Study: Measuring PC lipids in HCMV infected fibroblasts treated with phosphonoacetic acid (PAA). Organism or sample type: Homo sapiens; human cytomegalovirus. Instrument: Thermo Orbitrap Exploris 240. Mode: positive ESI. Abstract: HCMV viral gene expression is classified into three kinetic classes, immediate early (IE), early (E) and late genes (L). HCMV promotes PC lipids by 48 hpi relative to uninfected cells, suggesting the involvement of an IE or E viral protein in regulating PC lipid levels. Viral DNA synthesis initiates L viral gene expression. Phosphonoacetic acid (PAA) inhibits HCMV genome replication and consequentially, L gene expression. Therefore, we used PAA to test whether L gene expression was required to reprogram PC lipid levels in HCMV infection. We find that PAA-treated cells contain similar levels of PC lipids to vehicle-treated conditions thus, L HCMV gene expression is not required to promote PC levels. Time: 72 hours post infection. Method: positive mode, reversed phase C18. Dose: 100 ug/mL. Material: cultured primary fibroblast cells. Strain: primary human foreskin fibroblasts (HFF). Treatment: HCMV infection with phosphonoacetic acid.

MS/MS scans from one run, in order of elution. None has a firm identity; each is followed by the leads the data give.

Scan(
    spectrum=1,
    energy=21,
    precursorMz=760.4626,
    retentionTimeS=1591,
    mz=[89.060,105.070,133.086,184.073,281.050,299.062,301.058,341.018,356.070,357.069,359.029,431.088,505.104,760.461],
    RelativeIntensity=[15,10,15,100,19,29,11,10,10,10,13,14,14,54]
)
Unknown. The spectrum may be mixed.

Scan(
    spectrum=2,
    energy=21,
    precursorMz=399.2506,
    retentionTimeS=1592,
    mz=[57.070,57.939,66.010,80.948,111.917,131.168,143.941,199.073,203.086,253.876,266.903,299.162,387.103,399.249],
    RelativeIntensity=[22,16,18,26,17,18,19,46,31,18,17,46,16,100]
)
Tentatively Tri(butoxyethyl)phosphate, CCCCOCCOP(=O)(OCCOCCCC)OCCOCCCC or a related isomer (C18H39O7P, [M+H]+).

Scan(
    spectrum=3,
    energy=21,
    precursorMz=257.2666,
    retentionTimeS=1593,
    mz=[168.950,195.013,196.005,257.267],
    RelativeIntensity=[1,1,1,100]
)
Best ion formula, uncertain: C16H34NO+. What was isolated is the M+1 isotope of that ion.

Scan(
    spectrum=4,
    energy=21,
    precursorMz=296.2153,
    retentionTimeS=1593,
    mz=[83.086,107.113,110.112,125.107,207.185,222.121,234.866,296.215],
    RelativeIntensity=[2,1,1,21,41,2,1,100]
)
Tentative formulas, best first: C16H30N3S+ 0.82. Top candidate: [M+H]+ of C16H29N3S. Assuming C16H30N3S+: fragment formulas: 207.185 C13H23N2+, 125.107 C7H13N2+, 83.086 C6H11+.

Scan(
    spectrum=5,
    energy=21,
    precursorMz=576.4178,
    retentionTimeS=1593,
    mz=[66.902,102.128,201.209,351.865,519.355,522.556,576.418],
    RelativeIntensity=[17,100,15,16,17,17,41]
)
Tentative formulas, best first: C34H59NO4P+ 0.19.

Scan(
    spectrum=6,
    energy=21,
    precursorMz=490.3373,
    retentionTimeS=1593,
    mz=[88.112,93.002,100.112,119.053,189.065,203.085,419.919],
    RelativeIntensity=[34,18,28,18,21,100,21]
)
No confident match or formula.

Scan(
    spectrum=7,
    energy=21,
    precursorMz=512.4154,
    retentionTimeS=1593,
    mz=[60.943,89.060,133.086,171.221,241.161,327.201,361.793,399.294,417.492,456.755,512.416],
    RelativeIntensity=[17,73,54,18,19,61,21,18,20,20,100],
    ion=["","C4H9O2+","C6H13O3+","","","C14H31O8+","","","","","precursor"]
)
C26H58NO8+; most likely C26H54O8 as [M+NH4]+. No structure assigned.
Possible structures for C26H54O8 [M+NH4]+ (probability): Dodecylheptaglycol, CCCCCCCCCCCCOCCOCCOCCOCCOCCOCCOCCO 30%; other 70%

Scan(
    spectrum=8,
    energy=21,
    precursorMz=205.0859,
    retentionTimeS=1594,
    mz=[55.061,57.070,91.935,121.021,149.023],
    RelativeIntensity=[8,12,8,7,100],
    ion=["","C4H9+","","","C8H5O3+ loss of C4H8"]
)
The ion is C12H13O3+.
Possible structures for C12H14O4 [M+H-H2O]+ (probability): Diethyl phthalate, CCOC(=O)c1ccccc1C(=O)OCC 30%; Monobutyl phthalate, CCCCOC(=O)c1ccccc1C(=O)O 6%; other 64%

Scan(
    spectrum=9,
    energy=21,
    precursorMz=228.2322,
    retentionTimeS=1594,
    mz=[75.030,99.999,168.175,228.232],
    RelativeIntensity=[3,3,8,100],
    ion=["","","C11H22N+ loss of C3H8O","precursor"]
)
Best ion formula, uncertain: C14H30NO+.

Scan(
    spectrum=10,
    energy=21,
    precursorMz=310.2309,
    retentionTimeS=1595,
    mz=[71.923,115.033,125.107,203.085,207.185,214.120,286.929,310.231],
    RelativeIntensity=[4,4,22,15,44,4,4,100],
    ion=["","C4H7N2S+","C7H13N2+","","C13H23N2+","","","precursor"]
)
[M+H]+ of C17H31N3S; best candidate, uncertain: N,N'-dicyclohexylthiomorpholine-4-carboximidamide, C1CCC(N=C(NC2CCCCC2)N2CCSCC2)CC1. A better scan would help confirm this.
Possible structures for C17H31N3S [M+H]+ (probability): N,N'-dicyclohexylthiomorpholine-4-carboximidamide, C1CCC(N=C(NC2CCCCC2)N2CCSCC2)CC1 52%; other 48%

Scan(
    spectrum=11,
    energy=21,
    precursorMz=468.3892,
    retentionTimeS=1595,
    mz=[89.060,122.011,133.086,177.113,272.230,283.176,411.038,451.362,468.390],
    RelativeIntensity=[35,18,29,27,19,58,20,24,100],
    ion=["","","","","","C12H27O7+","","C24H51O7+ loss of NH3","precursor"]
)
Tentatively Hexaethylene glycol monododecyl ether, CCCCCCCCCCCCOCCOCCOCCOCCOCCOCCO or a related isomer (C24H50O7, [M+NH4]+). Class: Organooxygen compounds.
Possible structures for C24H50O7 [M+NH4]+ (probability): Hexaethylene glycol monododecyl ether, CCCCCCCCCCCCOCCOCCOCCOCCOCCOCCO 45%; CCCCCCCCCCC(C)OCCOCCOCCOCCOCCOCCO (in silico) 4%; CCCCCCCC(CCCC)OCCOCCOCCOCCOCCOCCO 3%; other 48%

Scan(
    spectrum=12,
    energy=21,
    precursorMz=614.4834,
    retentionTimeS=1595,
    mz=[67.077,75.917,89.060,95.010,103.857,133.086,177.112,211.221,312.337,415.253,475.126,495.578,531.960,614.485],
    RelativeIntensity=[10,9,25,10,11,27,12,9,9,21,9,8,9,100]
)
Best ion formula, uncertain: C31H68NO10+.

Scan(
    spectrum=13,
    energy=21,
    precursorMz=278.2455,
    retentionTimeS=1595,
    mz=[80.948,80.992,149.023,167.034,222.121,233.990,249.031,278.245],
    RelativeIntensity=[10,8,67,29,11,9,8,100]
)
Best ion formula, uncertain: C16H33NNaO+. Another ion of the same compound would help confirm this.

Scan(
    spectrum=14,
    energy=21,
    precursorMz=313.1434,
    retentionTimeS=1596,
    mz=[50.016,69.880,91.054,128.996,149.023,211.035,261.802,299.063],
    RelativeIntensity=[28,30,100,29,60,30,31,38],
    ion=["C4H2+•","","C7H7+","","C8H5O3+","","",""]
)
Tentatively Benzyl butyl phthalate, CCCCOC(=O)c1ccccc1C(=O)OCc1ccccc1 or a related isomer (C19H20O4, [M+H]+). Class: Benzene and substituted derivatives.
Possible structures for C19H20O4 [M+H]+ (probability): Benzyl butyl phthalate, CCCCOC(=O)c1ccccc1C(=O)OCc1ccccc1 61%; other 39%

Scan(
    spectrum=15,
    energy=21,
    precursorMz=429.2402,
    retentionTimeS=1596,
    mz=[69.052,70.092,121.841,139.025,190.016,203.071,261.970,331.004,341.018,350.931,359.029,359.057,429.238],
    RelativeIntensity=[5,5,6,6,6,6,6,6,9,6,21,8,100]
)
Reads as siloxane background ion. A better scan would help confirm this.

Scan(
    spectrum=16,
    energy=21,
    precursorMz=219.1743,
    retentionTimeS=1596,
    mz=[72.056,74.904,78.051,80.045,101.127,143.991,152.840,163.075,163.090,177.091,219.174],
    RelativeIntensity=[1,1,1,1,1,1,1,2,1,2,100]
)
Best ion formula, uncertain: C15H23O+. A better scan would help confirm this.

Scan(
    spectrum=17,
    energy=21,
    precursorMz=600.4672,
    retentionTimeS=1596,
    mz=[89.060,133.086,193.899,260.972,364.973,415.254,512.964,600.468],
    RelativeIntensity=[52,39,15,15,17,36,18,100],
    ion=["C4H9O2+","C6H13O3+","","","","C18H39O10+","","precursor"]
)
Likely Polidocanol, CCCCCCCCCCCCOCCOCCOCCOCCOCCOCCOCCOCCOCCO or a close isomer (C30H62O10, [M+NH4]+). Class: Organooxygen compounds.
Possible structures for C30H62O10 [M+NH4]+ (probability): Polidocanol, CCCCCCCCCCCCOCCOCCOCCOCCOCCOCCOCCOCCOCCO 80%; other 20%

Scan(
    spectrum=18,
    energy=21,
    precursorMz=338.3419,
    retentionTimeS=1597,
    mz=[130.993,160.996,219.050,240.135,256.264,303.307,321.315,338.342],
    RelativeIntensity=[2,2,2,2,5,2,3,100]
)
Best ion formula, uncertain: C22H44NO+.

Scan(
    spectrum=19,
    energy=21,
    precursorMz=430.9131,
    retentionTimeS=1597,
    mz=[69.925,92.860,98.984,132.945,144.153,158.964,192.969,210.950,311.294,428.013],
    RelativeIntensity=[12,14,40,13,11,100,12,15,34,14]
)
Reads as inorganic or metal-containing ion. The spectrum may be mixed.

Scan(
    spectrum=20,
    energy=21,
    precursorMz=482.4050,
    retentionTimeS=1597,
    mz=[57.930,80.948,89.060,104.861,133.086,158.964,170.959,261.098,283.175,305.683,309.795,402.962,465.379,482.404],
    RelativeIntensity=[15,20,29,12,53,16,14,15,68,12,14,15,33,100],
    ion=["","","","","","","","","C12H27O7+","","","","C25H53O7+ loss of NH3","precursor"]
)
C25H56NO7+; most likely C25H52O7 as [M+NH4]+. No structure assigned. Class: Organooxygen compounds. A better scan would help confirm this.
Possible structures for C25H52O7 [M+NH4]+ (probability): CCCCCCCCCCCCCOCCOCCOCCOCCOCCOCCO 25%; CCCCCCCCCCCC(C)OCCOCCOCCOCCOCCOCCO (in silico) 5%; other 70%

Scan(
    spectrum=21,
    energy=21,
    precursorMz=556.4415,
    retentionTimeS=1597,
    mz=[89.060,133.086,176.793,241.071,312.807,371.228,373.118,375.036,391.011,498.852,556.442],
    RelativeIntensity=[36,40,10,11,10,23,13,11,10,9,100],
    ion=["C4H9O2+","C6H13O3+","","","","C16H35O9+","","","","","precursor"]
)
Tentatively Octaethylene glycol monododecyl ether, CCCCCCCCCCCCOCCOCCOCCOCCOCCOCCOCCOCCO or a related isomer (C28H58O9, [M+NH4]+). Class: Organooxygen compounds.
Possible structures for C28H58O9 [M+NH4]+ (probability): Octaethylene glycol monododecyl ether, CCCCCCCCCCCCOCCOCCOCCOCCOCCOCCOCCOCCO 53%; other 47%

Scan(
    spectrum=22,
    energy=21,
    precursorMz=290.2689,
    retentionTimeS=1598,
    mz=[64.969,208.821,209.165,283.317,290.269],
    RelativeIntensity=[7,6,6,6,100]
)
Best ion formula, uncertain: C16H36NO3+.

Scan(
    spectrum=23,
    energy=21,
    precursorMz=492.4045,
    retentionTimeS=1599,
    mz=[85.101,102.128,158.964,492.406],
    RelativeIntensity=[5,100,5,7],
    ion=["C6H13+","C6H16N+","","precursor"]
)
[M+H]+ of C30H53NO4; best candidate, uncertain: CCCCCCNC(=O)CCC(C)C1CCC2C3C(O)CC4CC(O)CCC4(C)C3CC(O)C12C.
Possible structures for C30H53NO4 [M+H]+ (probability): CCCCCCNC(=O)CCC(C)C1CCC2C3C(O)CC4CC(O)CCC4(C)C3CC(O)C12C 51%; CCCCCCNC(=O)CCC(C)C1CCC2C3C(O)C(O)C4CC(O)CCC4(C)C3CCC12C (in silico) 4%; other 45%

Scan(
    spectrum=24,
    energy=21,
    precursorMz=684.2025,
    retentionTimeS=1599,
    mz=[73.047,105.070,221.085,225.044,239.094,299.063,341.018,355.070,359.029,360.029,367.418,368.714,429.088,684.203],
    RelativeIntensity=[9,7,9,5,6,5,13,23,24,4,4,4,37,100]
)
Reads as siloxane background ion.

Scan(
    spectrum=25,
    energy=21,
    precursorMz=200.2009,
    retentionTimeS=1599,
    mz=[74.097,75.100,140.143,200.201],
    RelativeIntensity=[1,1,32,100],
    ion=["","","C9H18N+ loss of C3H8O","precursor"]
)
C12H26NO+; most likely C12H25NO as [M+H]+. No structure assigned.

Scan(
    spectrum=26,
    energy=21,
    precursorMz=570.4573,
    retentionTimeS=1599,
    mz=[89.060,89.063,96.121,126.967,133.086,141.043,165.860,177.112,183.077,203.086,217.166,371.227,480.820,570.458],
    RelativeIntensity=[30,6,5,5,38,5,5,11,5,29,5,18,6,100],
    ion=["C4H9O2+","","","","C6H13O3+","","","C8H17O4+","","","","C16H35O9+","","precursor"]
)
C29H64NO9+; most likely C29H60O9 as [M+NH4]+. No structure assigned. A better scan would help confirm this.
Possible structures for C29H60O9 [M+NH4]+ (probability): CCCCCCCCCCCC(C)OCCOCCOCCOCCOCCOCCOCCOCCO 34%; CCCCCCCCCCCCCOCCOCCOCCOCCOCCOCCOCCOCCO 3%; other 63%

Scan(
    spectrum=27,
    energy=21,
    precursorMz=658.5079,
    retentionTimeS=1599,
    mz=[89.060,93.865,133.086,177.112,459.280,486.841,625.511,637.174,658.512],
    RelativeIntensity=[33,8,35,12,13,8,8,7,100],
    ion=["C4H9O2+","","C6H13O3+","C8H17O4+","C20H43O11+","","","","precursor"]
)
C33H72NO11+; most likely C33H68O11 as [M+NH4]+. No structure assigned. Class: Organooxygen compounds.
Possible structures for C33H68O11 [M+NH4]+ (probability): C13-Alcohol-10-ethoxylate, CCCCCCCCCCCCCOCCOCCOCCOCCOCCOCCOCCOCCOCCOCCO 20%; CCCCCCCCCCCC(C)OCCOCCOCCOCCOCCOCCOCCOCCOCCOCCO 20%; CC(C)CCCCCCCCCCOCCOCCOCCOCCOCCOCCOCCOCCOCCOCCO 5%; other 55%

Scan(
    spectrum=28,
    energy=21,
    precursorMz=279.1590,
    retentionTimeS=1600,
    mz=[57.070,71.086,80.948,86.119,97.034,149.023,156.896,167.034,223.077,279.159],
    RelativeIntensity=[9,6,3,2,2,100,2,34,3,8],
    ion=["C4H9+","C5H11+","","","","C8H5O3+","","C8H7O4+","","precursor"]
)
[M+H]+ of C16H22O4; best candidate, uncertain: MEHP, CCCCC(CC)COC(=O)c1ccccc1C(=O)O. Class: Benzene and substituted derivatives.
Possible structures for C16H22O4 [M+H]+ (probability): MEHP, CCCCC(CC)COC(=O)c1ccccc1C(=O)O 67%; Octyl hydrogen phthalate, CCCCCCCCOC(=O)c1ccccc1C(=O)O 4%; other 29%

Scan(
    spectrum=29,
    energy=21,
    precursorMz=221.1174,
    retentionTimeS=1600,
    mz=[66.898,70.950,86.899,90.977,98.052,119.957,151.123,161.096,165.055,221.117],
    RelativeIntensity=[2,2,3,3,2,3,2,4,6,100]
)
Best ion formula, uncertain: C13H17O3+.
